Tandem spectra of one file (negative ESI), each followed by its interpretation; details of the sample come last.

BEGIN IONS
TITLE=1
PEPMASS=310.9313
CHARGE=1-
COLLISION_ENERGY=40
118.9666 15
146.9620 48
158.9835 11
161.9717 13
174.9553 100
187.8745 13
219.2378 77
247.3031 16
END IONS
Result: Likely inorganic or metal-containing ion. Estimated probability 0.65. RT 3.9 min.

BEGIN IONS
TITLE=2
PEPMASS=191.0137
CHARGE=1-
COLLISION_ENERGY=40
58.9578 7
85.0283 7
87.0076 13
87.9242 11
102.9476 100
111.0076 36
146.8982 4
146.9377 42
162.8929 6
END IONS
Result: No confident formula. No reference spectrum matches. The spectrum may be mixed. RT 3.9 min.

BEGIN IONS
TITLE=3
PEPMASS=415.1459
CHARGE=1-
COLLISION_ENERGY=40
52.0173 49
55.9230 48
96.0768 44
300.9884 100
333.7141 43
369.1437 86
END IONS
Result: Ion formula probably C15H27O13-. Another ion of the same compound would help confirm this. Much of the strong signal is not assigned to this ion. RT 3.9 min.

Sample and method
Species: Triticum aestivum
Acquired on: Thermo Q Exactive HF-X Orbitrap
Preparation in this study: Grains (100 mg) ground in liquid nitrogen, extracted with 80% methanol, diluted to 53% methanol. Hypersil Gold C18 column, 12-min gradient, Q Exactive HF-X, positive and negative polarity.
Extract: 80% methanol
Method: negative polarity, C18
Strain: Zhengmai 7698
Material: grain
Sample: cultivar: ZM7698
Title: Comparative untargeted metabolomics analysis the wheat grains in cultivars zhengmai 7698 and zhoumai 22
